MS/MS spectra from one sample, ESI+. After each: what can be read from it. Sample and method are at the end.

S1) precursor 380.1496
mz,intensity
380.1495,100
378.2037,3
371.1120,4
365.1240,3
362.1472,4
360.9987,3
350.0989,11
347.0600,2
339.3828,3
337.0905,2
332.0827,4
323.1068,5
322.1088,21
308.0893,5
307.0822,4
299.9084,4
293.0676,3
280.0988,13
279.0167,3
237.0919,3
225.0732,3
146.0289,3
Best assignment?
Ion formula probably C22H22NO5+. RT 6.5 min.
Candidates for C22H21NO5 [M+H]+, with the chance of each: N-methyl-2,3,7,8-tetramethoxybenzophenanthridine-6(5H)-one, COc1cc2ccc3c4ccc(OC)c(OC)c4c(=O)n(C)c3c2cc1OC, p=10%; COc1cc2c(c3c1c(=O)c1cc(OC(C)=O)ccc1n3C)C=CC(C)(C)O2, p=9%; 2,3,8,9-tetramethoxy-5-methylbenzo[c]phenanthridin-6-one, COc1cc2ccc3c4cc(OC)c(OC)cc4c(=O)n(C)c3c2cc1OC, p=5%; not listed, p=76%
Peak formulas, by exact mass: m/z 237.0919 C16H13O2+; m/z 280.0988 C17H14NO3+; m/z 308.0893 C18H14NO4+ (loss of C4H8O); m/z 322.1088 C19H16NO4+ (loss of C3H6O); m/z 350.0989 C20H16NO5+ (loss of C2H6); m/z 380.1495 C22H22NO5+ (precursor)

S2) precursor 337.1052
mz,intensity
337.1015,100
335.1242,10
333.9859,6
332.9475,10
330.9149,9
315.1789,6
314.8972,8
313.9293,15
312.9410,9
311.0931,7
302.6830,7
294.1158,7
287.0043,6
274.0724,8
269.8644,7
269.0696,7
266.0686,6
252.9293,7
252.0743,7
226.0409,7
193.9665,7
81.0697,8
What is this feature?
Ion formula probably C18H18NaO5+. A better scan would help confirm this. RT 6.5 min.

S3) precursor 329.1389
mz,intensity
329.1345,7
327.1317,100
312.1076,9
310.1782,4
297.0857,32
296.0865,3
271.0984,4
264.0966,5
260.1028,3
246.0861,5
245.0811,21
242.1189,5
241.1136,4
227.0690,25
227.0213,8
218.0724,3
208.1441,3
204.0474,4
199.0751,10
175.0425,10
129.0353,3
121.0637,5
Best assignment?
Ion formula probably C19H21O5+. A better scan would help confirm this. Some main peaks are unassigned, so the spectrum may be mixed. RT 6.6 min.

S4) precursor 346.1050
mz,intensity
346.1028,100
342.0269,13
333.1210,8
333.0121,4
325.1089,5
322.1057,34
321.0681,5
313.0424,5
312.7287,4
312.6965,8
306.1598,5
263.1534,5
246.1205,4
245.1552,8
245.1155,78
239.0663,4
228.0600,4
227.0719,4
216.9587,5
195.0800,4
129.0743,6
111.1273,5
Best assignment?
Ion formula probably C19H17NNaO4+. This ion alone may not settle the call. RT 6.6 min.

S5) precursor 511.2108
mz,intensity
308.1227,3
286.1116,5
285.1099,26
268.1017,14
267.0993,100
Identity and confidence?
Ion formula probably C30H32NaO6+. RT 6.6 min.

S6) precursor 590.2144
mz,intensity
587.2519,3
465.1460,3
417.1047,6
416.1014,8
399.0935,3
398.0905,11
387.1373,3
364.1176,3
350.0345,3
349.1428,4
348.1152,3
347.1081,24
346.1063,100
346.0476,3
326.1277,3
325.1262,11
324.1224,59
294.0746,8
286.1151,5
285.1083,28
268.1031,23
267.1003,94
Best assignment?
Ion formula probably C34H33NNaO7+. RT 6.6 min.
Peak formulas, by exact mass: m/z 285.1083 C15H18NaO4+

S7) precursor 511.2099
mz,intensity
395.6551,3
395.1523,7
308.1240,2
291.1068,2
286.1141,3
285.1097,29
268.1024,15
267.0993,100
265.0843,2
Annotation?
Ion formula probably C30H32NaO6+. RT 6.7 min.

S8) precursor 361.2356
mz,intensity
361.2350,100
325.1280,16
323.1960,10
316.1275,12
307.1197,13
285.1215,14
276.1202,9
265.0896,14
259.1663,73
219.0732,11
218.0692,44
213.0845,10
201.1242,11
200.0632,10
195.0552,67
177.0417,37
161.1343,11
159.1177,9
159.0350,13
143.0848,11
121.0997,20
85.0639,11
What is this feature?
Ion formula probably C20H34NaO4+. A better scan would help confirm this. Some main peaks are unassigned, so the spectrum may be mixed. RT 6.7 min.

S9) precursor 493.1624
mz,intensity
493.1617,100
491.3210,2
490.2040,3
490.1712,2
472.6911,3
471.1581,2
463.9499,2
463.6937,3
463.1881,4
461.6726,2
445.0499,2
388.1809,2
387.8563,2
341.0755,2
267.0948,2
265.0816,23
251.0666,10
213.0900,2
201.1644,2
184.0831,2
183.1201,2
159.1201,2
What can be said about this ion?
Likely formula C29H26O6 ([M+Na]+, ion C29H26NaO6+). A better scan would help confirm this. RT 6.7 min.
Peak formulas, by exact mass: m/z 251.0666 C14H12NaO3+; m/z 265.0816 C15H14NaO3+; m/z 341.0755 C20H14NaO4+; m/z 493.1617 C29H26NaO6+ (precursor)

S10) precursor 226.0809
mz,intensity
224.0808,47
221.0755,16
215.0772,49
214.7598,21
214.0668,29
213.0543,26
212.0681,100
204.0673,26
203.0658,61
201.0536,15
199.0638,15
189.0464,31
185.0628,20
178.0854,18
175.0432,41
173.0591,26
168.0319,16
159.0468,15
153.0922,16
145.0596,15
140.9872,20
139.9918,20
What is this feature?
By mass alone: 145.0596 C5H9N2O3+. RT 6.8 min.

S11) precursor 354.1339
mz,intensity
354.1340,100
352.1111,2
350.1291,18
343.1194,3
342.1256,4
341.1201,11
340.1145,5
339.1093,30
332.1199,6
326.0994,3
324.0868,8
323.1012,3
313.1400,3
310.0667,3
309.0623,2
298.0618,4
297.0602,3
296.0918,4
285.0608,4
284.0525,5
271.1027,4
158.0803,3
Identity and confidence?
Ion formula probably C20H20NO5+. A better scan would help confirm this. RT 6.8 min.

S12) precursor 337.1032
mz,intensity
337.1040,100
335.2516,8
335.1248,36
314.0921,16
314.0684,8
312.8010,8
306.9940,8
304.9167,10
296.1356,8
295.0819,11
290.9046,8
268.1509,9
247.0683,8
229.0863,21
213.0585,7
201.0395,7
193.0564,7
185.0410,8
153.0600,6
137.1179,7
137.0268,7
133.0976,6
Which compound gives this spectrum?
Ion formula probably C18H18NaO5+. A better scan would help confirm this. RT 6.9 min.

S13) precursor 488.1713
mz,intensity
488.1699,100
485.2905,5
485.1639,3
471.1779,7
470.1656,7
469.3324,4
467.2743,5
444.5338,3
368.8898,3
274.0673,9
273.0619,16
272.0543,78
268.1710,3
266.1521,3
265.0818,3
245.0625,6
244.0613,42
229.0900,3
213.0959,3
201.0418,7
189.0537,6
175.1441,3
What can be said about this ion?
Candidate ion formulas, none certain: C25H30NO7S+ (score 0.09, explains 71%). RT 6.9 min.

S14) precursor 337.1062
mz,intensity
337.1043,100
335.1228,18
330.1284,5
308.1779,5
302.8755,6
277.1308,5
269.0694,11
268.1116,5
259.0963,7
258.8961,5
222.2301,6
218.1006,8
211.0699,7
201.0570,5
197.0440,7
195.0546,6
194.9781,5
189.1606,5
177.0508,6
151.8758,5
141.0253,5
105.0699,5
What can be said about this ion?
Ion formula probably C20H17O5+. A better scan would help confirm this. RT 6.9 min.

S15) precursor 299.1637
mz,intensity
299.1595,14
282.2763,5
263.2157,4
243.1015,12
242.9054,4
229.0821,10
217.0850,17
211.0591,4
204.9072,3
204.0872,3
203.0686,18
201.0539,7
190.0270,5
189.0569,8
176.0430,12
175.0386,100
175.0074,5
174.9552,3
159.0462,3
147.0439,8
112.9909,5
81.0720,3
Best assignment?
Likely formula C19H22O3 ([M+H]+, ion C19H23O3+). A better scan would help confirm this. RT 6.9 min.
Peak formulas, by exact mass: m/z 147.0439 C9H7O2+; m/z 175.0386 C10H7O3+; m/z 201.0539 C12H9O3+ (loss of C7H14); m/z 203.0686 C12H11O3+ (loss of C7H12); m/z 217.0850 C13H13O3+ (loss of C6H10); m/z 243.1015 C15H15O3+ (loss of C4H8)

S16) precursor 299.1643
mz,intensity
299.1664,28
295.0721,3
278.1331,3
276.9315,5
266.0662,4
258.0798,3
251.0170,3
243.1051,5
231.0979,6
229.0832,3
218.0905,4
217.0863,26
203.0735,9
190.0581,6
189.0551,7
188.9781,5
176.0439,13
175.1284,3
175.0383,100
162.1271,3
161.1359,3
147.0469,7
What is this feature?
The ion is C19H23O3+. A better scan would help confirm this. RT 6.9 min.
Peak formulas, by exact mass: m/z 175.0383 C10H7O3+; m/z 189.0551 C11H9O3+; m/z 217.0863 C13H13O3+ (loss of C6H10); m/z 299.1664 C19H23O3+ (precursor)

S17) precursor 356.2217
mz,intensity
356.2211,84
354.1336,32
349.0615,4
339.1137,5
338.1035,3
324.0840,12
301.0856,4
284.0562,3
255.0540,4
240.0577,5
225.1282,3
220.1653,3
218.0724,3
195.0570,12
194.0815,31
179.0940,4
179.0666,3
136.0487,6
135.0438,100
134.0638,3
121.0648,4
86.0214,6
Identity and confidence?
Ion formula probably C22H30NO3+. A better scan would help confirm this. RT 7.0 min.
Peak formulas, by exact mass: m/z 121.0648 C8H9O+; m/z 135.0438 C8H7O2+; m/z 194.0815 C10H12NO3+; m/z 356.2211 C22H30NO3+ (precursor)

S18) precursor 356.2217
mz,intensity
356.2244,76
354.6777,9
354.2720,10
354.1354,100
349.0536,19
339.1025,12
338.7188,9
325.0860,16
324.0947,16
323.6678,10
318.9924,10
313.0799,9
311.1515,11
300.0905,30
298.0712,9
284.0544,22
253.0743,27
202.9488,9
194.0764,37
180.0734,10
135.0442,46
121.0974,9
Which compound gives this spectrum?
Ion formula probably C22H30NO3+. A better scan would help confirm this. RT 7.0 min.

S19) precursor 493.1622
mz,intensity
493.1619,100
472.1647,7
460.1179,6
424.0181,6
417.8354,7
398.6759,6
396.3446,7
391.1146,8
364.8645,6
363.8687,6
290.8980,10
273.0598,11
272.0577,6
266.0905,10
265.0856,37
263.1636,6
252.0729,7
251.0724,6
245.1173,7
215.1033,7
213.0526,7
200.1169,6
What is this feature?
Ion formula probably C29H26NaO6+. A better scan would help confirm this. RT 7.0 min.

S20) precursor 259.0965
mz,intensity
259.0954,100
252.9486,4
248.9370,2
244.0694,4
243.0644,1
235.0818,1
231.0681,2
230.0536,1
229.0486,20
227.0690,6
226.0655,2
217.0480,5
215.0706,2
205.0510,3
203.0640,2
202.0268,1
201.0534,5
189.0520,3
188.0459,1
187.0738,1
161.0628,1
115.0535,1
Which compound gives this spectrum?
Likely formula C15H14O4 ([M+H]+, ion C15H15O4+). RT 7.0 min.
Candidates for C15H14O4 [M+H]+, with the chance of each: Xanthoxyletin, COc1c2c(cc3oc(=O)ccc13)OC(C)(C)C=C2, p=24%; 5-Methoxyseselin, COc1cc2c(c3oc(=O)ccc13)C=CC(C)(C)O2, p=7%; not listed, p=69%
Peak formulas, by exact mass: m/z 115.0535 C9H7+; m/z 187.0738 C12H11O2+ (loss of C3H4O2); m/z 201.0534 C12H9O3+ (loss of C3H6O); m/z 205.0510 C11H9O4+ (loss of C4H6); m/z 215.0706 C13H11O3+ (loss of C2H4O); m/z 217.0480 C12H9O4+ (loss of C3H6); m/z 227.0690 C14H11O3+ (loss of CH4O); m/z 229.0486 C13H9O4+ (loss of C2H6); m/z 243.0644 C14H11O4+ (loss of CH4); m/z 259.0954 C15H15O4+ (precursor)

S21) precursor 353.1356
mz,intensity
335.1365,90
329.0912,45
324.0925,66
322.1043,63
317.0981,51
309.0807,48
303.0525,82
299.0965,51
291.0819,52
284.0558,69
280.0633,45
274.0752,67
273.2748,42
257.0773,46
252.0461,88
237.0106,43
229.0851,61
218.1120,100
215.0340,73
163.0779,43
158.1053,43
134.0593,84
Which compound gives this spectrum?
Ion formula probably C21H21O5+. A better scan would help confirm this. Some main peaks are unassigned, so the spectrum may be mixed. RT 7.1 min.

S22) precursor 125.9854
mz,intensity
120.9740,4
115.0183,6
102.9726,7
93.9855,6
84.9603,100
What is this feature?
Reads as calcium adduct ion (CaC3H4NO2+). A better scan would help confirm this. RT 7.1 min.

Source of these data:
Sample origin: Citrus sinensis
Acquired on: maXis 4G
Study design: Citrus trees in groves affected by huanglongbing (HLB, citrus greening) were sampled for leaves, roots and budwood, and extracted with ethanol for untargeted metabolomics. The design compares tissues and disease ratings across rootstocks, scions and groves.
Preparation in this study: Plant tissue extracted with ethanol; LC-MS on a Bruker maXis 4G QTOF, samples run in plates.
Strain: Hamlin
Material: Roots
Study: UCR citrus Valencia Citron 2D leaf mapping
